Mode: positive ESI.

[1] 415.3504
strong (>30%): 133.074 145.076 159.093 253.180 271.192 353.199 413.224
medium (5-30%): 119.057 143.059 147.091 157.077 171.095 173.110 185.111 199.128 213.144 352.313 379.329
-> Mass differences fit 2 H2O to 379.329. Low-mass fragments fit 145.076 C9H9N2+. It comes off at 331 s.

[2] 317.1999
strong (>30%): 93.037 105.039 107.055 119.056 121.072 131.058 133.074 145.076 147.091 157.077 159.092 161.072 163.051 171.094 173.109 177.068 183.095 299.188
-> Mass differences fit H2O to 299.188. Low-mass fragments fit 145.076 C9H9N2+. It comes off at 307 s.

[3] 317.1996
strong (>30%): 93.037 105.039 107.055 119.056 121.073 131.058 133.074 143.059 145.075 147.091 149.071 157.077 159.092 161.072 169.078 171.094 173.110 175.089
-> No annotation. It comes off at 341 s.

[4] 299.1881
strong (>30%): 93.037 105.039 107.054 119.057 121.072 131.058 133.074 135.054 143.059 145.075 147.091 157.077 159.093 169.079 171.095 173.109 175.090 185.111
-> No confident match or formula. It comes off at 326 s.

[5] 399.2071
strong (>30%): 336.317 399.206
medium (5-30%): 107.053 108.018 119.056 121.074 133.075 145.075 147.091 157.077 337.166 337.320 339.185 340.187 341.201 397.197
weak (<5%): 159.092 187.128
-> Mass differences fit C2H4O2 to 339.185. It comes off at 323 s.

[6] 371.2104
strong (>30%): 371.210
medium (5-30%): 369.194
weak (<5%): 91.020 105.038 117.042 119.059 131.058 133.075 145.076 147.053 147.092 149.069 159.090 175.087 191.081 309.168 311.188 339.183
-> Low-mass fragments fit 145.076 C9H9N2+. Candidate ion formulas, none certain: C18H32N2O4P+ 0.18. It comes off at 311 s.

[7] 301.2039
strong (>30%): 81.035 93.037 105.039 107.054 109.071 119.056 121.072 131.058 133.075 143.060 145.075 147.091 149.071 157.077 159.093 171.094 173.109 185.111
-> Unassigned. It comes off at 315 s.

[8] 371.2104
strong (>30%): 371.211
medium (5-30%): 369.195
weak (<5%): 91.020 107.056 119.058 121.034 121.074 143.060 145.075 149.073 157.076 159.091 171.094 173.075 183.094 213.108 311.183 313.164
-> Candidate ion formulas, none certain: C18H32N2O4P+ 0.12. It comes off at 311 s.

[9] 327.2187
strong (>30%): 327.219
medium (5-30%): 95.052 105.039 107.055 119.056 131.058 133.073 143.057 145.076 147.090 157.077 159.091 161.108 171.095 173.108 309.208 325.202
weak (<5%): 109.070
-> Mass differences fit H2O to 309.208. Low-mass fragments fit 161.108 C10H13N2+, 145.076 C9H9N2+. It comes off at 321 s.

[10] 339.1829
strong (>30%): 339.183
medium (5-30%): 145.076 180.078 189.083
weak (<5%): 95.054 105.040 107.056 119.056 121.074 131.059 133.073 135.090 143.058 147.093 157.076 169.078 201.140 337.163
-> Low-mass fragments fit 145.076 C9H9N2+. It comes off at 342 s.

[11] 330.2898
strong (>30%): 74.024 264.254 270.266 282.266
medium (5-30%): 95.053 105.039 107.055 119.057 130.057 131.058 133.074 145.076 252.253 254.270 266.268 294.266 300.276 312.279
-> Mass differences fit H2O to 312.279. Low-mass fragments fit 145.076 C9H9N2+, 74.024 C2H4NO2+. It comes off at 309 s.

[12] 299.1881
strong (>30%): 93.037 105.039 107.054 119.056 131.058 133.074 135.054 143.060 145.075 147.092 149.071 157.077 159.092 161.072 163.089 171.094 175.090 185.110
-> Not annotated. It comes off at 307 s.

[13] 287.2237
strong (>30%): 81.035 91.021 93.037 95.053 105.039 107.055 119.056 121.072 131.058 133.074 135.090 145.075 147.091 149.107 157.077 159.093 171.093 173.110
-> Low-mass fragments fit 149.107 C9H13N2+, 145.075 C9H9N2+. It comes off at 321 s.

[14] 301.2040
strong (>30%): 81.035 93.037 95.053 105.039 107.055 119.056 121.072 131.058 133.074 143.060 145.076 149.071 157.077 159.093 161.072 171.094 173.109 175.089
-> Low-mass fragments fit 145.076 C9H9N2+, 143.060 C9H7N2+. It comes off at 310 s.

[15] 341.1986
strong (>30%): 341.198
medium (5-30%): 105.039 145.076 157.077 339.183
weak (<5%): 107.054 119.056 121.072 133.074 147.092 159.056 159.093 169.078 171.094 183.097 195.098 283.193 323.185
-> Low-mass fragments fit 145.076 C9H9N2+. It comes off at 312 s.

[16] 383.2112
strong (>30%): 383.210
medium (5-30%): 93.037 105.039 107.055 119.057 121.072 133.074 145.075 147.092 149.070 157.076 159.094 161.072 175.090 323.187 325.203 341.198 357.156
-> Unknown. It comes off at 312 s.

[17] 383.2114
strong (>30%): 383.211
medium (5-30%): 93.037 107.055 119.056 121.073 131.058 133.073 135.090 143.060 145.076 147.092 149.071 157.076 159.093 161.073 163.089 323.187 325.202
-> Best ion formula, uncertain: C26H27N2O+. Possibly formed in the source. It comes off at 310 s.

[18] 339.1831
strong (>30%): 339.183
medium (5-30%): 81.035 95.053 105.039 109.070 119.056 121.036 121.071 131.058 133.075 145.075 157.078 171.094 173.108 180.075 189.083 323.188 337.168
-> Unassigned. It comes off at 332 s.

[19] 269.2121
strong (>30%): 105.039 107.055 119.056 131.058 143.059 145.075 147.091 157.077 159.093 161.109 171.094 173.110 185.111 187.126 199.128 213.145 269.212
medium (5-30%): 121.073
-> Unassigned. It comes off at 321 s.

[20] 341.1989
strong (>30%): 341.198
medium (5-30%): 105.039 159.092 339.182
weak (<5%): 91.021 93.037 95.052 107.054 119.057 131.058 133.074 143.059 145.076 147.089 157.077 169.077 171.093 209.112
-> Low-mass fragments fit 145.076 C9H9N2+. It comes off at 314 s.

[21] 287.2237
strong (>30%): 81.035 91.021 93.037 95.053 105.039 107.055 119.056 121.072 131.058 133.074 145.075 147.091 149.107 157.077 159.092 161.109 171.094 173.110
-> Low-mass fragments fit 149.107 C9H13N2+. It comes off at 322 s.

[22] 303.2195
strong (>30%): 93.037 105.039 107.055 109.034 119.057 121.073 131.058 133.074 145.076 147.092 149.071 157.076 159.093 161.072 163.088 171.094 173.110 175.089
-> Unknown. It comes off at 307 s.

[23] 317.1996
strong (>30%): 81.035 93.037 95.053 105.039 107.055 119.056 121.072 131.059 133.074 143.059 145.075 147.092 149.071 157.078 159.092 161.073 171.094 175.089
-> Unknown. It comes off at 327 s.

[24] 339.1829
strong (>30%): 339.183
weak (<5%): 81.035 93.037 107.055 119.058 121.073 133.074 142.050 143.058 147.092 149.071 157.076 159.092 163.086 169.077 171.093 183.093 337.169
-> No annotation. It comes off at 329 s.

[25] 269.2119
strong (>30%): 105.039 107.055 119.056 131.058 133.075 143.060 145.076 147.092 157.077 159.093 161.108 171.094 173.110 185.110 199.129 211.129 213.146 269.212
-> No annotation. It comes off at 323 s.

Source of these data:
Organism: Sarcophyton glaucum
MS platform: maXis
Sample metadata: material: soft coral tissue, dried; latitude and longitude as deposited: 7.54 N, 134.47 E; method: C18 reverse phase, ESI positive, maXis; extract: dichloromethane-methanol (1:1); genotype: clade D
Study: Sarcophyton coral samples from Palau
